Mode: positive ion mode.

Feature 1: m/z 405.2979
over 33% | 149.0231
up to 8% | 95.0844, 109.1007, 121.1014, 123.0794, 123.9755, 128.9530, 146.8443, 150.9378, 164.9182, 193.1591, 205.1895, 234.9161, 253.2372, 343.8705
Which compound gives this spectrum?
Tentative composition C25H41O4+. Class: Benzene and substituted derivatives. A better scan would help confirm this. (p = 0.73). Observed at 35.4 min.

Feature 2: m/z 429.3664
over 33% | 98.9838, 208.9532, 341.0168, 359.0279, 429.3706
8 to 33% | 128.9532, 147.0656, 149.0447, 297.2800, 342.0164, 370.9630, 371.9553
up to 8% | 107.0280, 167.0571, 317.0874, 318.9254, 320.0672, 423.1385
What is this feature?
Reads as siloxane background ion. (p = 0.95). Observed at 33.6 min.

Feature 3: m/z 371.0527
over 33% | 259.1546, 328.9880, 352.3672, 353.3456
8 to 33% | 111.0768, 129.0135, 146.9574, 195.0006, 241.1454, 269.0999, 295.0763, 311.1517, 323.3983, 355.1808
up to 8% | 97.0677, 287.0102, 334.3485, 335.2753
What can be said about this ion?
Reads as metal adduct ion. A better scan would help confirm this. (p = 0.76). Observed at 34.6 min.

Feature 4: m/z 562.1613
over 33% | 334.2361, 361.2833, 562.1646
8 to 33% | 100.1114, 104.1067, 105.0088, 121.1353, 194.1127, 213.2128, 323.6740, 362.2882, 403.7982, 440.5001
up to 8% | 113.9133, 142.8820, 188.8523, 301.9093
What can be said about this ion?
Fragments with one fitting formula: 104.1067 C5H14NO+, 100.1114 C6H14N+. Observed at 31.8 min.

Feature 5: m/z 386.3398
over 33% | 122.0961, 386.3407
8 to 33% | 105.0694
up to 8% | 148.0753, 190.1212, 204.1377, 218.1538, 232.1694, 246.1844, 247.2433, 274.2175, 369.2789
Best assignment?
Fragment formulas: 232.1694 C15H22NO+, 148.0753 C9H10NO+, 122.0961 C8H12N+, 105.0694 C8H9+. Tentatively the lipid FA 18:1 amide of phenethylamine (C26H43NO, [M+H]+). (p = 0.53). Observed at 33.4 min.

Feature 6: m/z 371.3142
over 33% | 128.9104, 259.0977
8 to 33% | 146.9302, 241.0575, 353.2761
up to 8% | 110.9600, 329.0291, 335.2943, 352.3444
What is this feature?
Ion formula C22H43O4+; adduct and structure open. A better scan would help confirm this. Some main peaks are unassigned, so the spectrum may be mixed. Observed at 33.4 min.

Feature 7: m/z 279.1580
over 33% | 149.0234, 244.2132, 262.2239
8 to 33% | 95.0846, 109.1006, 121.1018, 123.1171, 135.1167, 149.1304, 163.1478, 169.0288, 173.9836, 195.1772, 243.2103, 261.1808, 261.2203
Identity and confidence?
Assigned ions: 149.0234 C8H5O3+, 109.1006 C8H13+. Likely formula C16H22O4 ([M+H]+, ion C16H23O4+). Observed at 34.0 min.

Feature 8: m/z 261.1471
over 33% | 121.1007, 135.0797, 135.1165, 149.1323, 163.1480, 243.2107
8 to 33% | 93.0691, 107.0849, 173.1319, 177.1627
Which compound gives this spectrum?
Assigned ions: 163.1480 C12H19+, 149.1323 C11H17+, 135.1165 C10H15+, 135.0797 C9H11O+, 121.1007 C9H13+, 107.0849 C8H11+. Tentative composition C16H21O3+. (p = 0.81). Observed at 32.6 min.

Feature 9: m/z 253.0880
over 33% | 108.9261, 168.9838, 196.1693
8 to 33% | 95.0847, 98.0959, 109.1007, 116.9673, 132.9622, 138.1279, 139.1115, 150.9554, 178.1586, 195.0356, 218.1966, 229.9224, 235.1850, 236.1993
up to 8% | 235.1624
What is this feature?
Fragments with one fitting formula: 139.1115 C9H15O+, 109.1007 C8H13+. Observed at 34.0 min.

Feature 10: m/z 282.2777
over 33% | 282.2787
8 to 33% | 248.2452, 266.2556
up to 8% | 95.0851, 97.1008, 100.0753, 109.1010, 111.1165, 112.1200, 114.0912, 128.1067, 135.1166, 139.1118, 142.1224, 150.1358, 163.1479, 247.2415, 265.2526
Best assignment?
Fragments: 265.2526 C18H33O+, 247.2415 C18H31+, 97.1008 C7H13+. Ion formula C18H36NO+; adduct and structure open. (p = 0.91). Observed at 33.0 min.

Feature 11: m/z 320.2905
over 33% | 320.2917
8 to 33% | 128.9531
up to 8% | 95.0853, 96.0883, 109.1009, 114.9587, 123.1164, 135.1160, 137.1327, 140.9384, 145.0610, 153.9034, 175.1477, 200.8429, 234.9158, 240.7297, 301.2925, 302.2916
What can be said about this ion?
Tentative composition C19H39NNaO+. Another ion of the same compound would help confirm this. Observed at 33.1 min.

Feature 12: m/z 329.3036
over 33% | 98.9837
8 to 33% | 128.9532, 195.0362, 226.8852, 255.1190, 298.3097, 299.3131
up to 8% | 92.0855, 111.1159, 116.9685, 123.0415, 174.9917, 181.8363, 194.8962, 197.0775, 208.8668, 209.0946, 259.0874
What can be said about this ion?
Tentative composition C20H41O3+. A better scan would help confirm this. Some main peaks are unassigned, so the spectrum may be mixed. Observed at 32.2 min.

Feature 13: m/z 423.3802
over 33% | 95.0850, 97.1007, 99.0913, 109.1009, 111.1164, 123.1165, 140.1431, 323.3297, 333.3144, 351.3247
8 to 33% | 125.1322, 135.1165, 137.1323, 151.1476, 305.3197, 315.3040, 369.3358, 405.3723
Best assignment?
Main product ions: 351.3247 C23H43O2+, 333.3144 C23H41O+, 123.1165 C9H15+, 111.1164 C8H15+, 97.1007 C7H13+, 95.0850 C7H11+. Tentative composition C27H51O3+. (p = 0.81). Observed at 33.0 min.

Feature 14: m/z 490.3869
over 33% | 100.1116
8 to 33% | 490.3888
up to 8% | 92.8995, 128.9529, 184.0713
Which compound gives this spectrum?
Tentative composition C30H52NO4+. A better scan would help confirm this. (p = 0.88). Observed at 32.5 min.

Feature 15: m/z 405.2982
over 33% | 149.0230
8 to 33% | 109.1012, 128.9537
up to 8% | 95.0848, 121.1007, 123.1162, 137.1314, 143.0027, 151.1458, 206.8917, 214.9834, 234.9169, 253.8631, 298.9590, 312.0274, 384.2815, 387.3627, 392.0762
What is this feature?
Tentative composition C25H41O4+. Class: Benzene and substituted derivatives. A better scan would help confirm this. (p = 0.73). Observed at 34.4 min.

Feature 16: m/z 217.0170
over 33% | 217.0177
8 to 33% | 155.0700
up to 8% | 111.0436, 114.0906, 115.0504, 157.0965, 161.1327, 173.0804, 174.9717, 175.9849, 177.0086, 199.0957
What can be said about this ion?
Fragments with one fitting formula: 111.0436 C6H7O2+. Observed at 34.1 min.

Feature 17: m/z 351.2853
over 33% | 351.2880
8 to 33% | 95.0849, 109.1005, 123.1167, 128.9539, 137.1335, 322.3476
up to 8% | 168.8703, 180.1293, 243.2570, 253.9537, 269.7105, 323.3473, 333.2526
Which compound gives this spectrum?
Ion formula C20H40NaO3+; adduct and structure open. Another ion of the same compound would help confirm this. Observed at 31.9 min.

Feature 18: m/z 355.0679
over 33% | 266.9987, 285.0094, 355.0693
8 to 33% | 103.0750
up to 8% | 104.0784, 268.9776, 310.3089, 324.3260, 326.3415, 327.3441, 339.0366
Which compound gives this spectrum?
Reads as siloxane background ion. (p = 0.95). Observed at 34.3 min.

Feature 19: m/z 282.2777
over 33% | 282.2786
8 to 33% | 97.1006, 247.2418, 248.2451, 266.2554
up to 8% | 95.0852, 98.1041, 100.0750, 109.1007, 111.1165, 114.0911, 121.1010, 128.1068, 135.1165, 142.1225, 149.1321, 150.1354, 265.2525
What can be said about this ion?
Main product ions: 247.2418 C18H31+, 97.1006 C7H13+. Ion formula C18H36NO+; adduct and structure open. (p = 0.91). Observed at 34.9 min.

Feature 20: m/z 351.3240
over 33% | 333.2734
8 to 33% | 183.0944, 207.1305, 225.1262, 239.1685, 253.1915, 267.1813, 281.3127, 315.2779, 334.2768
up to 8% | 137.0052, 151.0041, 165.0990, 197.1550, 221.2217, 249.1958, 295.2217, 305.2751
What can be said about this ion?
Ion formula C23H43O2+; adduct and structure open. A better scan would help confirm this. Some main peaks are unassigned, so the spectrum may be mixed. Observed at 34.3 min.

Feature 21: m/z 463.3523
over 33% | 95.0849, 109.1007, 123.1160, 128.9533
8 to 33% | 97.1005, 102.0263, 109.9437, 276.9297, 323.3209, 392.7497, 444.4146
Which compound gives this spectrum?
Tentative composition C27H47N2O4+. A better scan would help confirm this. Observed at 34.7 min.

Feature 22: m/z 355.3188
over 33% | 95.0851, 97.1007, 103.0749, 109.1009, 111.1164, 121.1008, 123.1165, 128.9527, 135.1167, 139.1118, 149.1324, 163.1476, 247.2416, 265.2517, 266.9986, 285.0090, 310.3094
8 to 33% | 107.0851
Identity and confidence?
Peaks explained: 149.1324 C11H17+, 135.1167 C10H15+, 121.1008 C9H13+, 109.1009 C8H13+, 103.0749 C5H11O2+, 95.0851 C7H11+. Likely formula C22H42O3 ([M+H]+, ion C22H43O3+). Class: Fatty Acyls. (p = 0.89). Observed at 33.3 min.
Structure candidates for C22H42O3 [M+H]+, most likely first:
- 2-hydroxybutyl (Z)-octadec-9-enoate, CCCCCCCCC=CCCCCCCCC(=O)OCC(O)CC, p=0.21
- 3-hydroxybutyl (Z)-octadec-9-enoate, CCCCCCCCC=CCCCCCCCC(=O)OCCC(C)O, p=0.03
- none of these, p=0.76

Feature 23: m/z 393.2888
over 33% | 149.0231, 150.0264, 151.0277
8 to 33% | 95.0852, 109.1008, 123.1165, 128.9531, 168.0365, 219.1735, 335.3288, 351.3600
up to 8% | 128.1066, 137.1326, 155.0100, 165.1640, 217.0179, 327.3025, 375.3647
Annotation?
Fragments with one fitting formula: 137.1326 C10H17+, 128.1066 C7H14NO+, 123.1165 C9H15+, 109.1008 C8H13+, 95.0852 C7H11+. Observed at 32.4 min.

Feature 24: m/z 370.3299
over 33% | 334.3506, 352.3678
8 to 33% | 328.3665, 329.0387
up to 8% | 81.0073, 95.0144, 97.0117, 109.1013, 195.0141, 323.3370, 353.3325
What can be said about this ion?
Ion formula C22H44NO3+; adduct and structure open. A better scan would help confirm this. Some main peaks are unassigned, so the spectrum may be mixed. Observed at 33.5 min.

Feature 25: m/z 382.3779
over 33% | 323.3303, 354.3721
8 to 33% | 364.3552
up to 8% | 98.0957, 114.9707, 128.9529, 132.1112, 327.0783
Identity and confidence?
Ranked ion formulas (unconfirmed): C23H48N3O+, score 0.23. Observed at 34.7 min.

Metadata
Sample origin: Homo sapiens
Instrument: LTQ Orbitrap Velos
Material: Calu-3 2B4 cells
Time: 7 hours
Treatment: MERS-CoV expressing RFP infection
Method: lipidomics, positive mode
Dataset: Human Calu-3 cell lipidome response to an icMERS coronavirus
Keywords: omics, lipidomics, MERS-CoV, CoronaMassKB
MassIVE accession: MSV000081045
